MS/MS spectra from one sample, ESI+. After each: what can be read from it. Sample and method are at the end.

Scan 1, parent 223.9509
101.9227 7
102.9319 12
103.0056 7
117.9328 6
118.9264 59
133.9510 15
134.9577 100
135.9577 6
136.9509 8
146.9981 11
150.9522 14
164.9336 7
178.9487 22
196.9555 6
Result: Reads as inorganic or metal-containing ion. Eluted at 1.2 min.

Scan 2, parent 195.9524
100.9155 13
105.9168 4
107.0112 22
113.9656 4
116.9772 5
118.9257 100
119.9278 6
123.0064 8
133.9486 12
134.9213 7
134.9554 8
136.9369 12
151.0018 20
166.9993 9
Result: Reads as inorganic or metal-containing ion. Eluted at 1.9 min.

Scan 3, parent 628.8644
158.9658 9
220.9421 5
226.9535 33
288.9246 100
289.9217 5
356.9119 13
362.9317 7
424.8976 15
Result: Reads as inorganic or metal-containing ion. Eluted at 2.1 min.

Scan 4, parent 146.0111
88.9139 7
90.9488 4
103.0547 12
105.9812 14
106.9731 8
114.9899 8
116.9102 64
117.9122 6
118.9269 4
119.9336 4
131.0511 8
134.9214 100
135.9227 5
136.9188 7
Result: Reads as inorganic or metal-containing ion. Eluted at 5.4 min.

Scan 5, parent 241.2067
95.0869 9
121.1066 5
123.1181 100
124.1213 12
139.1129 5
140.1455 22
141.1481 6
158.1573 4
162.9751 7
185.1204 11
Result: Small ions: 140.1455 C9H18N+. No confident formula. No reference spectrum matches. Eluted at 8.8 min.

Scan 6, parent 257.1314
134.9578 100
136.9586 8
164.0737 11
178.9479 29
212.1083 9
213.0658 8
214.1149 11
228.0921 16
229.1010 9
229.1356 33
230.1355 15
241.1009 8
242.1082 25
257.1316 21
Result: Ion formula probably C15H17N2O2+. The call may need more than this one scan. Some main peaks are unassigned, so the spectrum may be mixed. Eluted at 10.3 min.

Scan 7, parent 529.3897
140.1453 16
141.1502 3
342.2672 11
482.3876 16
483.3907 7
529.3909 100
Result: Small ions: 140.1453 C9H18N+. Tentative formulas, best first: C28H53N2O7+ (89% of fragment height). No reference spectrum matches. Eluted at 12.4 min.

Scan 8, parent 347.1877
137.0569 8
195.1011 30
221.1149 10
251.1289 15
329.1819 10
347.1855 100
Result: Ion formula probably C20H27O5+. Eluted at 13.1 min.
Peak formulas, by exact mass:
  195.1011 = C11H15O3+
  251.1289 = C14H19O4+ (C6H8O lost)
  347.1855 = C20H27O5+ precursor

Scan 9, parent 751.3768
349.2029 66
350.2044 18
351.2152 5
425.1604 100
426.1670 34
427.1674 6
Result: Tentative formulas, best first: C42H55O12+ (100% of fragment height). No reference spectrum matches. Eluted at 13.2 min.

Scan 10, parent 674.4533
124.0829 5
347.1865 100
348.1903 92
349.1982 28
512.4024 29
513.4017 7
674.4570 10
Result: Precursor loses C6H10O5 to 512.4024. Tentative formulas, best first: C35H64NO11+ (93% of fragment height). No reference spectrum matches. Eluted at 14.1 min.

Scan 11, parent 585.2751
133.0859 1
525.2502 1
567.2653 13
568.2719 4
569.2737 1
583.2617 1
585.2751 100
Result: Precursor loses H2O to 567.2653, C2H4O2 to 525.2502. Tentative formulas, best first: C32H41O10+ (100% of fragment height); C25H46O13P+ (100% of fragment height). If right, neutral C32H40O10, [M+H]+. If C32H41O10+: main product ions: 567.2653 C32H39O9+, 525.2502 C30H37O8+. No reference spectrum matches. Eluted at 15.0 min.

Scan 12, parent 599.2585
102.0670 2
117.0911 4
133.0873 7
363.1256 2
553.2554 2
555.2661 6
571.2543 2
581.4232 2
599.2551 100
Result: Precursor loses CO2 to 555.2661, CH2O2 to 553.2554. Tentative formulas, best first: C38H35N2O5+ (90% of fragment height). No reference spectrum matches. Eluted at 15.2 min.

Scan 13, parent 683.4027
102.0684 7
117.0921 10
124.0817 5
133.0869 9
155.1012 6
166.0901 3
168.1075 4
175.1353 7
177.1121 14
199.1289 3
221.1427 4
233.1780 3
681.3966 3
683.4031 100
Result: Ion formula probably C31H64KO13+. Eluted at 16.2 min.
Structure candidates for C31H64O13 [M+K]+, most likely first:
  8% CC(CO)OCC(C)OCC(C)OCC(C)OCC(C)OCC(C)OCC(C)OCCOCCOCCOCCOCCO (in silico)
  3% CC(O)COC(C)COC(C)COC(C)COC(C)COC(C)COC(C)COCCOCCOCCOCCOCCO (in silico)
  89% other
Peak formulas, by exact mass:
  117.0921 = C6H13O2+

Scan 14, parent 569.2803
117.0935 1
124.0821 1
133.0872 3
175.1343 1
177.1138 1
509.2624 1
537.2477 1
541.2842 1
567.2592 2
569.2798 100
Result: Precursor loses CO to 541.2842, C2H4O2 to 509.2624. Small ions: 117.0935 C6H13O2+. No confident formula. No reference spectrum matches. Eluted at 16.5 min.

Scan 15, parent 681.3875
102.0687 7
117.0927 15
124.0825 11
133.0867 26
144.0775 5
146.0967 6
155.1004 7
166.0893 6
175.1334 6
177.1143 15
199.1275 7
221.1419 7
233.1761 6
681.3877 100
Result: No confident formula. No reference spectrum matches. Eluted at 16.8 min.

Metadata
Organism or sample type: Nostoc calcicola
MS platform: impact
Fraction: BB5
Dataset: Fractionation of strain 142 and 5
MassIVE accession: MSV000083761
